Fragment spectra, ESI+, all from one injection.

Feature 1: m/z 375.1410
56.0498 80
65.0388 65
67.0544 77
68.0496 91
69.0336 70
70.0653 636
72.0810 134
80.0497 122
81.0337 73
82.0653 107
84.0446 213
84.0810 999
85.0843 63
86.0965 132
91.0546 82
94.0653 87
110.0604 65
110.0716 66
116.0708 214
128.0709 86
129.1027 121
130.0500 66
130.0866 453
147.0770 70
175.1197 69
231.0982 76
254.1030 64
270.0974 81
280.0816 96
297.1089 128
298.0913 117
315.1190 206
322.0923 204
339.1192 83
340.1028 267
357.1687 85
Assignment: Formula candidates: C15H23N2O9+, score 0.71. If right, neutral C15H22N2O9, [M+H]+. Under C15H23N2O9+: assigned ions: 340.1028 C15H18NO8+, 339.1192 C15H19N2O7+, 322.0923 C15H16NO7+, 315.1190 C13H19N2O7+, 297.1089 C13H17N2O6+, 280.0816 C13H14NO6+, 270.0974 C12H16NO6+, 254.1030 C12H16NO5+, 231.0982 C9H15N2O5+, 147.0770 C5H11N2O3+, 130.0866 C6H12NO2+, 130.0500 C5H8NO3+, 129.1027 C6H13N2O+, 128.0709 C6H10NO2+, 116.0708 C5H10NO2+, 110.0604 C6H8NO+, 94.0653 C6H8N+, 91.0546 C7H7+, 86.0965 C5H12N+, 84.0810 C5H10N+, 84.0446 C4H6NO+, 82.0653 C5H8N+, 81.0337 C5H5O+, 80.0497 C5H6N+, 72.0810 C4H10N+, 70.0653 C4H8N+, 69.0336 C4H5O+, 68.0496 C4H6N+, 67.0544 C5H7+, 65.0388 C5H5+, 56.0498 C3H6N+. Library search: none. The spectrum may be mixed. tR 772 s. CE 53.

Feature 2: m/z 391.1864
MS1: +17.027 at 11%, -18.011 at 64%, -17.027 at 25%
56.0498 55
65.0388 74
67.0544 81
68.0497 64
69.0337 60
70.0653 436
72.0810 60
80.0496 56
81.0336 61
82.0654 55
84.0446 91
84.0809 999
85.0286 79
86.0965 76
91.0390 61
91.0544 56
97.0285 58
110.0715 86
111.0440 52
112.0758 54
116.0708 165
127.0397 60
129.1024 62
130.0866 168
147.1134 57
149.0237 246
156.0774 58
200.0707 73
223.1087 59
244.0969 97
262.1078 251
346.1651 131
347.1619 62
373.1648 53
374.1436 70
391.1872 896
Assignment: Losses from the precursor: CH3NO to 346.1651. Fragments with one fitting formula: 156.0774 C6H10N3O2+, 147.1134 C6H15N2O2+, 130.0866 C6H12NO2+, 129.1024 C6H13N2O+, 127.0397 C6H7O3+, 116.0708 C5H10NO2+, 112.0758 C6H10NO+, 111.0440 C6H7O2+, 110.0715 C5H8N3+, 97.0285 C5H5O2+, 91.0544 C7H7+, 91.0390 C3H7O3+, 86.0965 C5H12N+, 85.0286 C4H5O2+, 84.0809 C5H10N+, 84.0446 C4H6NO+, 82.0654 C5H8N+, 81.0336 C5H5O+, 80.0496 C5H6N+, 72.0810 C4H10N+, 70.0653 C4H8N+, 69.0337 C4H5O+, 68.0497 C4H6N+, 67.0544 C5H7+, 65.0388 C5H5+, 56.0498 C3H6N+. Commonly read as 84.0809 (lysine or pipecolate immonium), 70.0653 (proline immonium), though other structures fit. Formula candidates: C20H27N2O6+, score 0.24. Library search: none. tR 772 s. CE 53.

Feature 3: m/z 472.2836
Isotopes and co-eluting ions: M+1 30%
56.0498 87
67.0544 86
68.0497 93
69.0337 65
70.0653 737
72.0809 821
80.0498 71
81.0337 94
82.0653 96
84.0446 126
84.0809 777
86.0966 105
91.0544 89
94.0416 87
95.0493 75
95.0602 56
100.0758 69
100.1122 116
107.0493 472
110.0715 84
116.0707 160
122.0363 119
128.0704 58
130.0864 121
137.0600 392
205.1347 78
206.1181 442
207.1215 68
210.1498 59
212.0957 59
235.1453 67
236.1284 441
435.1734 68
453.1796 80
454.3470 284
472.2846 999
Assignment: Fragments with one fitting formula: 137.0600 C8H9O2+, 130.0864 C6H12NO2+, 128.0704 C6H10NO2+, 116.0707 C5H10NO2+, 110.0715 C5H8N3+, 107.0493 C7H7O+, 100.1122 C6H14N+, 100.0758 C5H10NO+, 95.0602 C5H7N2+, 95.0493 C6H7O+, 91.0544 C7H7+, 86.0966 C5H12N+, 84.0809 C5H10N+, 84.0446 C4H6NO+, 82.0653 C5H8N+, 81.0337 C5H5O+, 80.0498 C5H6N+, 72.0809 C4H10N+, 70.0653 C4H8N+, 69.0337 C4H5O+, 68.0497 C4H6N+, 67.0544 C5H7+, 56.0498 C3H6N+. Commonly read as 84.0809 (lysine or pipecolate immonium), 84.0446 (glutamate or glutamine fragment), 70.0653 (proline immonium), though other structures fit. Formula candidates: C24H43NO6P+, score 0.49. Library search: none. tR 773 s. CE 53.

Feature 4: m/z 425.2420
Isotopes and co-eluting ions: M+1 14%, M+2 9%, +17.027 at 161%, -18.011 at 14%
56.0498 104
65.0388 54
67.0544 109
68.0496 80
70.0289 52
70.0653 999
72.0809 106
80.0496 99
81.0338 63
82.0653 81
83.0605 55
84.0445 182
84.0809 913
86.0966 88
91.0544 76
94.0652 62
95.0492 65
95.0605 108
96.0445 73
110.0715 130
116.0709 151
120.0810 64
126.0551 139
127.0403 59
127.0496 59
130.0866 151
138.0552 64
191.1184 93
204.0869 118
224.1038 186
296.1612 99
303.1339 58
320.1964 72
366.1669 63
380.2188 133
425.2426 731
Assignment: Fragments with one fitting formula: 138.0552 C7H8NO2+, 130.0866 C6H12NO2+, 126.0551 C6H8NO2+, 120.0810 C8H10N+, 116.0709 C5H10NO2+, 110.0715 C5H8N3+, 96.0445 C5H6NO+, 95.0605 C5H7N2+, 95.0492 C6H7O+, 94.0652 C6H8N+, 91.0544 C7H7+, 86.0966 C5H12N+, 84.0809 C5H10N+, 84.0445 C4H6NO+, 83.0605 C4H7N2+, 82.0653 C5H8N+, 81.0338 C5H5O+, 80.0496 C5H6N+, 72.0809 C4H10N+, 70.0653 C4H8N+, 70.0289 C3H4NO+, 68.0496 C4H6N+, 67.0544 C5H7+, 65.0388 C5H5+, 56.0498 C3H6N+. Commonly read as 84.0809 (lysine or pipecolate immonium), 84.0445 (glutamate or glutamine fragment), 70.0653 (proline immonium), though other structures fit. No formula scored well. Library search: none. tR 773 s. CE 53.

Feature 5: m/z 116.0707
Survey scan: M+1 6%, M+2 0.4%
70.0653 999 C4H8N+
71.0686 44
116.0708 212 C5H10NO2+ precursor
Assignment: [M+H]+ of C5H9NO2; probably Proline, O=C(O)C1CCCN1 or a near isomer. Likely class: Carboxylic acids and derivatives. tR 774 s. CE 53.
Structure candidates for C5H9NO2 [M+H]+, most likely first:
Proline, O=C(O)C1CCCN1 (46%)
not listed (54%)

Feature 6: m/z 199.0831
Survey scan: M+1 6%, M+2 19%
56.0492 34
68.0496 28
70.0653 115 C4H8N+
80.0496 100 C5H6N+
81.0449 166 C4H5N2+ from *Cc1cnc[nH]1
82.0526 103
83.0605 250 C4H7N2+ from *Cc1cnc[nH]1
84.0810 24
93.0449 150 C5H5N2+
95.0605 113 C5H7N2+
96.0685 28
107.0606 108 C6H7N2+
109.0761 26
110.0714 999 C5H8N3+ histidine immonium
111.0748 53
112.0758 55 C6H10NO+
126.0552 29
134.0712 30
135.0554 23
136.0507 90 C6H6N3O+
137.0712 26
152.0822 382
153.0870 34
154.0612 21
154.0868 35
156.0771 864 C6H10N3O2+
157.0811 59
157.1340 27
182.0566 310 C7H8N3O3+
182.0797 24
183.0600 29
199.0844 73 C7H11N4O3+ precursor
Assignment: Likely 2-(carbamoylamino)-3-(1H-imidazol-5-yl)propanoic acid, NC(=O)NC(Cc1cnc[nH]1)C(=O)O (C7H10N4O3, [M+H]+). Likely class: Carboxylic acids and derivatives. tR 774 s. CE 53.
Structure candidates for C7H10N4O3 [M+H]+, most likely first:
2-(carbamoylamino)-3-(1H-imidazol-5-yl)propanoic acid, NC(=O)NC(Cc1cnc[nH]1)C(=O)O (71%)
not listed (29%)

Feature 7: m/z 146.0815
58.0653 38
60.0810 531 C3H10N+
82.0653 20
87.0442 999 C4H7O2+
88.0475 48
100.0758 168 C5H10NO+
146.0815 48 C6H12NO3+ precursor
Assignment: Ion C6H12NO3+, likely [M+H]+ of C6H11NO3; structure open. The spectrum may be mixed. tR 774 s. CE 53.

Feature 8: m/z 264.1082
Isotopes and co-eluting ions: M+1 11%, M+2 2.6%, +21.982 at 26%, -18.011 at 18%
56.0495 26
60.0447 61 C2H6NO+
67.0544 33
68.0497 36
69.0337 247 C4H5O+
70.0653 59 C4H8N+
80.0496 50 C5H6N+
81.0337 91 C5H5O+
82.0289 28
82.0649 23
84.0446 92 C4H6NO+
84.0809 51 C5H10N+
95.0495 41 C6H7O+
96.0445 69 C5H6NO+
97.0283 25
98.0602 76 C5H8NO+
99.0439 25
100.0394 250 C4H6NO2+
100.0757 34
114.0550 23
116.0710 27
122.0601 25
123.0440 28
126.0551 39
150.0553 31
168.0658 245 C8H10NO3+
169.0687 26
186.0768 86 C8H12NO4+
204.0872 999 C8H14NO5+
205.0906 101
210.0764 75 C10H12NO4+
222.0976 154 C8H16NO6+
228.0876 148 C10H14NO5+
246.0977 337 C10H16NO6+
247.1017 40
264.1084 490 C10H18NO7+ precursor
Assignment: Ion C10H18NO7+, likely [M+H]+ of C10H17NO7; structure open. tR 775 s. CE 53.

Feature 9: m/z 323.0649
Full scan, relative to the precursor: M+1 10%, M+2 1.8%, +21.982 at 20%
68.0496 21
70.0653 116 C4H8N+
81.0336 999 C5H5O+
82.0369 57
84.0445 20
84.0809 84 C5H10N+
86.0965 21
127.0506 39
130.0866 21
306.1190 36
Assignment: Ion C10H16N2O8P+, likely [M+H]+ of C10H15N2O8P; structure open. tR 776 s. CE 53.

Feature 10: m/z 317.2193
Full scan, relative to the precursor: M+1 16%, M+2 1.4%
56.0498 66 C3H6N+
67.0545 71 C5H7+
68.0496 72 C4H6N+
69.0336 50 C4H5O+
70.0653 572 C4H8N+
72.0809 473 C4H10N+
80.0496 71 C5H6N+
81.0336 51 C5H5O+
82.0651 68 C5H8N+
83.0605 51 C4H7N2+
84.0445 79 C4H6NO+
84.0809 999 C5H10N+
85.0842 65
94.0653 50 C6H8N+
95.0493 39
95.0604 73 C5H7N2+
96.0445 39
110.0601 38
110.0714 95 C5H8N3+
112.0871 58 C5H10N3+
116.0707 155 C5H10NO2+
122.0600 61 C7H8NO+
129.1024 300 C6H13N2O+
130.0865 294 C6H12NO2+
138.0555 52 C7H8NO2+
143.1182 292 C7H15N2O+
147.1131 369 C6H15N2O2+
153.0555 40 C8H9O3+
156.0771 77 C6H10N3O2+
158.0927 337 C6H12N3O2+
171.1131 68 C8H15N2O2+
186.0766 160 C8H12NO4+
201.1238 46 C9H17N2O3+
298.1298 75
300.1131 42
317.2182 438 C14H29N4O4+ precursor
Assignment: Ion C14H29N4O4+, likely [M+H]+ of C14H28N4O4; structure open. tR 776 s. CE 53.
Structure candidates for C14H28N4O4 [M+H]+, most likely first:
alanylvalyllysine, CC(N)C(=O)NC(C(=O)NC(CCCCN)C(=O)O)C(C)C (31%)
glycylleucyllysine, CC(C)CC(NC(=O)CN)C(=O)NC(CCCCN)C(=O)O (6%)
glycylisoleucyllysine, CCC(C)C(NC(=O)CN)C(=O)NC(CCCCN)C(=O)O (5%)
Lys-Val-Ala, CC(NC(=O)C(NC(=O)C(N)CCCCN)C(C)C)C(=O)O (4%)
valylalanyllysine, CC(NC(=O)C(N)C(C)C)C(=O)NC(CCCCN)C(=O)O (4%)
not listed (50%)

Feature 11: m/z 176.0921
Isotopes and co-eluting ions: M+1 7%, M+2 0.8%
68.0496 35
69.0337 125 C4H5O+
70.0653 406 C4H8N+
72.0445 26
84.0810 28
86.0601 45 C4H8NO+
87.0442 956 C4H7O2+
88.0474 39
90.0551 208 C3H8NO2+
98.0602 974 C5H8NO+
99.0633 50
112.0759 186 C6H10NO+
116.0708 999 C5H10NO2+
117.0741 61
129.0744 74
130.0865 68 C6H12NO2+
140.0709 287 C7H10NO2+
141.0742 32
158.0816 43 C7H12NO3+
176.0922 935 C7H14NO4+ precursor
Assignment: Tentatively Spermidic acid, O=C(O)CCCNCCC(=O)O (C7H13NO4, [M+H]+). tR 777 s. CE 53.
Structure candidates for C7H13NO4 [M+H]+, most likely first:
Spermidic acid, O=C(O)CCCNCCC(=O)O (70%)
not listed (30%)

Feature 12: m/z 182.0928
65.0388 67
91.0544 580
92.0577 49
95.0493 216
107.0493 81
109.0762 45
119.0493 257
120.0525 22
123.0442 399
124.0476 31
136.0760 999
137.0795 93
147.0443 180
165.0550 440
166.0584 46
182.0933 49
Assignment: Ion formula probably C8H12N3O2+. The spectrum may be mixed. tR 777 s. CE 53.

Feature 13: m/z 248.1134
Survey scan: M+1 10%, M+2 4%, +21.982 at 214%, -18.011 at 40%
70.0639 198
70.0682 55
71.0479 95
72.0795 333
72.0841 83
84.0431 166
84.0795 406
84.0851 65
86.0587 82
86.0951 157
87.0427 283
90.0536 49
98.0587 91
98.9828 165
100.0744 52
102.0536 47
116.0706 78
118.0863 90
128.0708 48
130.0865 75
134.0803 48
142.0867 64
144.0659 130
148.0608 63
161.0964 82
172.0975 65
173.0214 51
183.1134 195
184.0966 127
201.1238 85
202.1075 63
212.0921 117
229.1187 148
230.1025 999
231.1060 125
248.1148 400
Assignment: Ion formula probably C10H18NO6+. The call may need more than this one scan. tR 778 s. CE 53.

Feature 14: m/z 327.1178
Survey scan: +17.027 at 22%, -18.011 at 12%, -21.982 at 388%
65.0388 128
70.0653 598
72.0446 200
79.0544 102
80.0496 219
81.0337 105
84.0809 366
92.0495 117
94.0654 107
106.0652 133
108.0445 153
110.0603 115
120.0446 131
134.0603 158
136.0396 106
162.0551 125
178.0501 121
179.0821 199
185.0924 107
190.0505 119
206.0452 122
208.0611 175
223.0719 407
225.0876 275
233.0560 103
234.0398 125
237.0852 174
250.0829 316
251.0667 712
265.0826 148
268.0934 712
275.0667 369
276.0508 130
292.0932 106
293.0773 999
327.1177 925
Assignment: Fragments with one fitting formula: 110.0603 C6H8NO+, 108.0445 C6H6NO+, 106.0652 C7H8N+, 94.0654 C6H8N+, 92.0495 C6H6N+, 84.0809 C5H10N+, 81.0337 C5H5O+, 80.0496 C5H6N+, 79.0544 C6H7+, 72.0446 C3H6NO+, 70.0653 C4H8N+, 65.0388 C5H5+. Commonly read as 84.0809 (lysine or pipecolate immonium), 70.0653 (proline immonium), though other structures fit. No formula scored well. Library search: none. tR 779 s. CE 53.

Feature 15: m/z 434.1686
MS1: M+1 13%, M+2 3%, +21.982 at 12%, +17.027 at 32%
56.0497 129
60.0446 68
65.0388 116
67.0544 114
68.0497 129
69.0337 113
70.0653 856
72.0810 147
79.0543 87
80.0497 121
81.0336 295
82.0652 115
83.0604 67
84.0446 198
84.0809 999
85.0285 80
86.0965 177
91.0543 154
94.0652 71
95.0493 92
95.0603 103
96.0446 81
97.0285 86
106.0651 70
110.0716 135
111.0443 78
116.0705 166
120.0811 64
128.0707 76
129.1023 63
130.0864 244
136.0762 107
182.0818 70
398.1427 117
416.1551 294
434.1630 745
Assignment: Fragments with one fitting formula: 136.0762 C8H10NO+, 130.0864 C6H12NO2+, 129.1023 C6H13N2O+, 128.0707 C6H10NO2+, 120.0811 C8H10N+, 116.0705 C5H10NO2+, 111.0443 C6H7O2+, 110.0716 C5H8N3+, 106.0651 C7H8N+, 97.0285 C5H5O2+, 96.0446 C5H6NO+, 95.0603 C5H7N2+, 95.0493 C6H7O+, 94.0652 C6H8N+, 91.0543 C7H7+, 86.0965 C5H12N+, 85.0285 C4H5O2+, 84.0809 C5H10N+, 84.0446 C4H6NO+, 83.0604 C4H7N2+, 82.0652 C5H8N+, 81.0336 C5H5O+, 80.0497 C5H6N+, 79.0543 C6H7+, 72.0810 C4H10N+, 70.0653 C4H8N+, 69.0337 C4H5O+, 68.0497 C4H6N+, 67.0544 C5H7+, 65.0388 C5H5+, 60.0446 C2H6NO+, 56.0497 C3H6N+. Commonly read as 91.0543 (benzyl or tropylium), 86.0965 (leucine or isoleucine immonium), 84.0809 (lysine or pipecolate immonium), though other structures fit. Formula candidates: C19H24N5O7+, score 0.09. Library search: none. tR 780 s. CE 53.

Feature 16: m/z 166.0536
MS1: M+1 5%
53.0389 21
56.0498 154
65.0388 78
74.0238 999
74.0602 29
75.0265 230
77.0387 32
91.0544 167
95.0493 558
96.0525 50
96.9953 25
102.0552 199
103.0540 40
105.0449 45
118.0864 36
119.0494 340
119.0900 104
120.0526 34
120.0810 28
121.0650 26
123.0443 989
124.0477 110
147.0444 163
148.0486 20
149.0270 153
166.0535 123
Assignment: Likely Methionine sulfoxide, C[S+]([O-])CCC(N)C(=O)O (C5H11NO3S, [M+H]+). Much of the strong signal is not assigned to this ion. tR 781 s. CE 53.

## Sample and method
Organism listed for the study: Mus musculus
Acquired on: Thermo Q Exactive Orbitrap
Study design: Germ-free NOD mice were colonized with stool microbiota from human trial participants who did or did not respond to short-chain fatty acid biotherapy. Stool metabolomes of the pups were compared between mice receiving responder and non-responder microbiota.
Sample: chromatography: HILIC; Merck SeQuant ZIC-pHILIC (150 x 2.1mm,5um); material: Feces
Study: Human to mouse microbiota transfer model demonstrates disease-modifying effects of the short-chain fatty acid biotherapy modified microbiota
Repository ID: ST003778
